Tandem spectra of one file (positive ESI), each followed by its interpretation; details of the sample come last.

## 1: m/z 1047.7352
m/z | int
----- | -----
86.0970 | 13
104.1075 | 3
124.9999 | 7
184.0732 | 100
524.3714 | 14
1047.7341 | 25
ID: Best ion formula, uncertain: C52H109N2O14P2+. Likely class: Glycerophospholipids. Confidence 0.80. Retention 4.8 min.
Peak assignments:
  86.0970: C5H12N+
  124.9999: C2H6O4P+
  184.0732: C5H15NO4P+
  1047.7341: C52H109N2O14P2+ (precursor)

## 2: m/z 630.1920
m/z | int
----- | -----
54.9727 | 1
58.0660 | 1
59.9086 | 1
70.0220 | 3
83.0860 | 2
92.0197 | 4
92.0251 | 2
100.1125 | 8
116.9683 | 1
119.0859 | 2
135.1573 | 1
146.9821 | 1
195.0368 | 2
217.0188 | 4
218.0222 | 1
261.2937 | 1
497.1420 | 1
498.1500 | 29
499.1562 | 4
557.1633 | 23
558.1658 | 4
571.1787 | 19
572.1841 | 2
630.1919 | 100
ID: Mass differences fit C5H8O4 to 498.1500. Fragments with one fitting formula: 119.0859 C9H11+, 100.1125 C6H14N+, 83.0860 C6H11+. Retention 4.8 min.

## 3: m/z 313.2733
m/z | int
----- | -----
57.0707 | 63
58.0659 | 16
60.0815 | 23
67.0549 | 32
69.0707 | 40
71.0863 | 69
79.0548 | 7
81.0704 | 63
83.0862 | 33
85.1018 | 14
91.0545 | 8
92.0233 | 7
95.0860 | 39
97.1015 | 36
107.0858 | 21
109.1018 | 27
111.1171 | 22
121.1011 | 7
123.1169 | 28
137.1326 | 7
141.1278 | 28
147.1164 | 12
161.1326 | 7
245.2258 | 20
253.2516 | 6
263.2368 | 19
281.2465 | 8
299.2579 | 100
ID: Likely formula C19H36O3 ([M+H]+, ion C19H37O3+). Likely class: Fatty Acyls. Confidence 0.98. Retention 4.8 min.
Ranked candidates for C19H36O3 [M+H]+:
  27% Methyl 10-oxooctadecanoate, CCCCCCCCC(=O)CCCCCCCCC(=O)OC
  73% none of these
Peak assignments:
  57.0707: C4H9+
  67.0549: C5H7+
  69.0707: C5H9+
  71.0863: C5H11+
  79.0548: C6H7+
  81.0704: C6H9+
  83.0862: C6H11+
  85.1018: C6H13+
  91.0545: C7H7+
  95.0860: C7H11+
  97.1015: C7H13+
  107.0858: C8H11+
  109.1018: C8H13+
  111.1171: C8H15+
  121.1011: C9H13+ (loss of C10H24O3)
  123.1169: C9H15+ (loss of C10H22O3)
  137.1326: C10H17+ (loss of C9H20O3)
  141.1278: C9H17O+ (loss of C10H20O2)
  147.1164: C11H15+ (loss of C8H22O3)
  161.1326: C12H17+ (loss of C7H20O3)
  263.2368: C18H31O+ (loss of CH6O2)

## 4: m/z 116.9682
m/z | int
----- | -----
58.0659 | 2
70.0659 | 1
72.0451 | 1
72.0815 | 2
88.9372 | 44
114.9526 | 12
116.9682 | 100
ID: Likely inorganic or metal-containing ion. Confidence 0.80. Retention 4.8 min.

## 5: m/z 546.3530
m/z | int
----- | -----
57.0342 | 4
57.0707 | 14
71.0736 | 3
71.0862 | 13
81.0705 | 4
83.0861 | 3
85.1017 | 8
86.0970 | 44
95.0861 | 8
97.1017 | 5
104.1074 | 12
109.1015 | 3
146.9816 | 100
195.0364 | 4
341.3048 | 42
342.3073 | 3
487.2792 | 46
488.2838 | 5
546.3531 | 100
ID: Likely formula C26H54NO7P ([M+Na]+, ion C26H54NNaO7P+). Likely class: Glycerophospholipids. Confidence 1.00. Retention 4.8 min.
Peak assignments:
  57.0342: C3H5O+
  57.0707: C4H9+
  71.0862: C5H11+
  81.0705: C6H9+
  85.1017: C6H13+
  86.0970: C5H12N+
  95.0861: C7H11+
  97.1017: C7H13+
  104.1074: C5H14NO+
  146.9816: C2H5NaO4P+
  546.3531: C26H54NNaO7P+ (precursor)

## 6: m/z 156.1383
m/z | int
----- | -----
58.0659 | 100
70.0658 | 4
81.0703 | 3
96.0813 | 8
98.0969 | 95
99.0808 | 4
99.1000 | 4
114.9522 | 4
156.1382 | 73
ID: [M+H]+ of C9H17NO; best candidate, uncertain: Triacetonamine, CC1(C)CC(=O)CC(C)(C)N1. Confidence 0.66. Retention 4.8 min.
Ranked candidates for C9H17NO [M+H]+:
  66% Triacetonamine, CC1(C)CC(=O)CC(C)(C)N1
  34% none of these
Peak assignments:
  58.0659: C3H8N+ (loss of C6H10O)
  70.0658: C4H8N+ (loss of C5H10O)
  96.0813: C6H10N+ (loss of C3H8O)
  98.0969: C6H12N+ (loss of C3H6O)
  156.1382: C9H18NO+ (precursor)

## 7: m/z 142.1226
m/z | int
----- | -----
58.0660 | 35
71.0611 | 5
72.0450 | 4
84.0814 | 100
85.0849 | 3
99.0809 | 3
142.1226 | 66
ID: Likely formula C8H15NO ([M+H]+, ion C8H16NO+). Confidence 0.72. Retention 4.9 min.
Peak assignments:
  58.0660: C3H8N+ (loss of C5H8O)
  84.0814: C5H10N+ (loss of C3H6O)
  142.1226: C8H16NO+ (precursor)

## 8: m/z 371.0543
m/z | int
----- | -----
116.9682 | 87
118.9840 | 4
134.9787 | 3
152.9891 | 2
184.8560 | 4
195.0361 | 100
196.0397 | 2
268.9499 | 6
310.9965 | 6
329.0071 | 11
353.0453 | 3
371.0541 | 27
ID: Likely metal adduct ion. Confidence 0.78. Retention 4.9 min.

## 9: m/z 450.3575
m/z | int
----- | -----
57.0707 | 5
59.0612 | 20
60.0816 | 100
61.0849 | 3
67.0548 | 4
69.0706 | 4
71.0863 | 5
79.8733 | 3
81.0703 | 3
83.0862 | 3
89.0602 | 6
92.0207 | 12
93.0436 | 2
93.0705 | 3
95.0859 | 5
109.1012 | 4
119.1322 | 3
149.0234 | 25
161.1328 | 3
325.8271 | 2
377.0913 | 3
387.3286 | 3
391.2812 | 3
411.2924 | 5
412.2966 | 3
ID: Fragments with one fitting formula: 149.0234 C8H5O3+, 95.0859 C7H11+, 89.0602 C4H9O2+, 71.0863 C5H11+. Often a marker: 149.0234 (phthalate); isomers are possible. Retention 4.9 min.

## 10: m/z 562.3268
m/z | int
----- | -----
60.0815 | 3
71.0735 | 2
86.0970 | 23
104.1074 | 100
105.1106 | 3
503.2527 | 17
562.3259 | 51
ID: Tentatively the lipid LPC 18:0 (C26H54NO7P, [M+K]+). Confidence 0.56. Retention 4.9 min.
Peak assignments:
  86.0970: C5H12N+
  104.1074: C5H14NO+
  562.3259: C26H54KNO7P+ (precursor)

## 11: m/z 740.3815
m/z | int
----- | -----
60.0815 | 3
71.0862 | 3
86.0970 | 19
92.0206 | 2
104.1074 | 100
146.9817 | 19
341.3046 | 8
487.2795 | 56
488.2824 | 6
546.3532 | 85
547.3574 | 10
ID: Fragments with one fitting formula: 104.1074 C5H14NO+, 86.0970 C5H12N+. Often a marker: 104.1074 (choline), 86.0970 (leucine or isoleucine immonium); isomers are possible. Retention 4.9 min.

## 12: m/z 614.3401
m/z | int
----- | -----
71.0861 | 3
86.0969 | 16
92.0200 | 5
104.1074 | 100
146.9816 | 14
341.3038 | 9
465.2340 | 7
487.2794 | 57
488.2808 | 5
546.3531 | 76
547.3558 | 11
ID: Fragments with one fitting formula: 104.1074 C5H14NO+, 86.0969 C5H12N+. Often a marker: 104.1074 (choline), 86.0969 (leucine or isoleucine immonium); isomers are possible. Retention 4.9 min.

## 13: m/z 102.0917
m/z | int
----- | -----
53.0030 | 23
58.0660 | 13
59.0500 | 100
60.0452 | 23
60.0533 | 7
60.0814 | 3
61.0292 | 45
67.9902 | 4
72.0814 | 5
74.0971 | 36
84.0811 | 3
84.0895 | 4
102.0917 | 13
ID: Best ion formula, uncertain: C5H12NO+. Confidence 0.90. Retention 5.0 min.
Peak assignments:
  58.0660: C3H8N+ (loss of C2H4O)
  59.0500: C3H7O+ (loss of C2H5N)
  60.0452: C2H6NO+ (loss of C3H6)
  72.0814: C4H10N+ (loss of CH2O)
  74.0971: C4H12N+ (loss of CO)
  102.0917: C5H12NO+ (precursor)

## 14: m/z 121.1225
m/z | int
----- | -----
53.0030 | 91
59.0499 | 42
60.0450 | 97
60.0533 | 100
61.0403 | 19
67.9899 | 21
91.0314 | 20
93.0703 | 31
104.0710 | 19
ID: No confident match or formula. Retention 5.0 min.

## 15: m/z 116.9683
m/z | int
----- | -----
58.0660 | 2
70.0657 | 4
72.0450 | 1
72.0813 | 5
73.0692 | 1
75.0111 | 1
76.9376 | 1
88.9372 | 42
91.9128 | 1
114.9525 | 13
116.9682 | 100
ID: Likely inorganic or metal-containing ion. Confidence 0.80. Retention 5.0 min.

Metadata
Source: Homo sapiens
Instrument: Q-Exactive MS
Study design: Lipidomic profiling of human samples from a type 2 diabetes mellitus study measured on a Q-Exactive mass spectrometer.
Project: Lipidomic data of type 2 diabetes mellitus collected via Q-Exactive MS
Tags: metabolomics
MassIVE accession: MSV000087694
